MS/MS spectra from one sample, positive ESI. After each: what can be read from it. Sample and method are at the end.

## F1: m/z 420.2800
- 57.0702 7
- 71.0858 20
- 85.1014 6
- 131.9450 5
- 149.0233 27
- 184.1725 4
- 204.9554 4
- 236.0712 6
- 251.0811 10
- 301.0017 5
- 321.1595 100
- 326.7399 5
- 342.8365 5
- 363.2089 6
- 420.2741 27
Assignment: Fragments with one fitting formula: 85.1014 C6H13+, 71.0858 C5H11+, 57.0702 C4H9+. No confident formula. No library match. Observed at 9.4 min.

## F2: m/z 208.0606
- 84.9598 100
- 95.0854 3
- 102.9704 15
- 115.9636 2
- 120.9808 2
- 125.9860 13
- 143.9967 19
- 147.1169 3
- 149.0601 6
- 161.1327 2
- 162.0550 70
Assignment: Likely formula C10H9NO4 ([M+H]+, ion C10H10NO4+). Some main peaks are unassigned, so the spectrum may be mixed. Observed at 5.3 min.

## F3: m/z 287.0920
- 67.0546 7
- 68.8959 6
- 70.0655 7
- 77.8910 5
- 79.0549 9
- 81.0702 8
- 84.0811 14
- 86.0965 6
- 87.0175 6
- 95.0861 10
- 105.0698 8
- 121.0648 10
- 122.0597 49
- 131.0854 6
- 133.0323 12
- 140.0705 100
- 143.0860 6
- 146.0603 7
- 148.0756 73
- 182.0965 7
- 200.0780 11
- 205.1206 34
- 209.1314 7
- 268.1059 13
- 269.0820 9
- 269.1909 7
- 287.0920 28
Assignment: Fragments with one fitting formula: 143.0860 C11H11+, 140.0705 C7H10NO2+, 131.0854 C10H11+, 121.0648 C8H9O+, 105.0698 C8H9+, 86.0965 C5H12N+, 84.0811 C5H10N+, 81.0702 C6H9+, 79.0549 C6H7+, 70.0655 C4H8N+, 67.0546 C5H7+. No confident formula. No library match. Observed at 3.2 min.

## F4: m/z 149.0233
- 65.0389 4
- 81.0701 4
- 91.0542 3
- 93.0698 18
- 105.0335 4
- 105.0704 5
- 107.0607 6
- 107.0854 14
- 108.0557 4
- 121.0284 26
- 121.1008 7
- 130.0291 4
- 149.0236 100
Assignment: Composition C8H5O3+; not identified further. Observed at 7.5 min.

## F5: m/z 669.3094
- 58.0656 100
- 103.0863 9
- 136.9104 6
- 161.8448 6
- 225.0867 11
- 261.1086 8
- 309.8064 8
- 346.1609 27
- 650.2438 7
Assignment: Fragments with one fitting formula: 103.0863 C4H11N2O+, 58.0656 C3H8N+. No confident formula. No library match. Observed at 0.6 min.

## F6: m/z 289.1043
- 67.0546 11 [C5H7+]
- 69.0702 10 [C5H9+]
- 81.0702 13 [C6H9+]
- 91.0543 10 [C7H7+]
- 93.0699 30 [C7H9+]
- 95.0855 16 [C7H11+]
- 105.0701 29 [C8H9+]
- 107.0855 16 [C8H11+]
- 109.1014 10 [C8H13+]
- 111.0816 9
- 119.0856 14 [C9H11+]
- 121.1013 14 [C9H13+]
- 123.0804 10 [C8H11O+]
- 131.0858 15 [C10H11+]
- 133.1010 13 [C10H13+]
- 135.1169 12 [C10H15+]
- 145.1007 11 [C11H13+]
- 147.1176 15 [C11H15+]
- 159.0803 13 [C11H11O+]
- 159.1171 17 [C12H15+]
- 161.0964 34 [C11H13O+]
- 161.1322 12 [C12H17+]
- 171.1166 9 [C13H15+]
- 187.1489 9
- 245.1152 16 [C13H18NaO3+ (loss of CO2)]
- 271.1692 37
- 271.2036 16
- 289.1049 100 [precursor]
Assignment: Ion formula probably C14H18NaO5+. Observed at 4.1 min.

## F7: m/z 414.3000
- 56.0857 5
- 57.0705 8 [C4H9+]
- 107.0492 100 [C7H7O+]
- 163.1113 52 [C11H15O+]
- 166.8957 6
- 198.2548 6
- 219.1749 9 [C15H23O+]
- 233.0549 6
- 247.1703 31 [C16H23O2+]
- 285.1506 30
Assignment: Likely formula C26H36O3 ([M+NH4]+, ion C26H40NO3+). Observed at 7.9 min.

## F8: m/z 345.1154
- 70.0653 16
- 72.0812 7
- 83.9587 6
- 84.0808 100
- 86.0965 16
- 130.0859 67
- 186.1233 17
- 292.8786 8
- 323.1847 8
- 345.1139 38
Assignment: Fragments with one fitting formula: 86.0965 C5H12N+, 84.0808 C5H10N+, 72.0812 C4H10N+, 70.0653 C4H8N+. Commonly read as 86.0965 (leucine or isoleucine immonium), 84.0808 (lysine or pipecolate immonium), 70.0653 (proline immonium), though other structures fit. No confident formula. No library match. Observed at 2.1 min.

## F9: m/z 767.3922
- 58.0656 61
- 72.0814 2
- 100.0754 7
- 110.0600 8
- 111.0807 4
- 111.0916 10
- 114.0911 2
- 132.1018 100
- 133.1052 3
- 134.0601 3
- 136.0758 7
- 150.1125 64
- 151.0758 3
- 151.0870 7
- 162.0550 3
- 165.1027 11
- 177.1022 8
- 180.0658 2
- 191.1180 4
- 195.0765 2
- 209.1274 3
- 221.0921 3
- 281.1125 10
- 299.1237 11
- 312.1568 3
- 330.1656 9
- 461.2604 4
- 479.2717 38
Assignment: Fragments with one fitting formula: 165.1027 C9H13N2O+, 151.0870 C8H11N2O+, 150.1125 C6H16NO3+, 136.0758 C8H10NO+, 132.1018 C6H14NO2+, 111.0916 C6H11N2+, 110.0600 C6H8NO+, 100.0754 C5H10NO+, 58.0656 C3H8N+. No confident formula. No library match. Observed at 0.3 min.

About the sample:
Species: Mus musculus
Mass spectrometer: Q Exactive
Sample: time: pre sleep deprivation; extract: methanol-water (1:1); strain: C57BL/6N; treatment: BBS (control); method: C18 reverse phase, positive mode, Q Exactive; sleep: sleep deprivation; material: stool; latitude and longitude as deposited: 42.06 N, 87.67 W
Title: ONR Primary - Stool
Tags: sleep, GNPS, ONR, Stool, Metabolomics
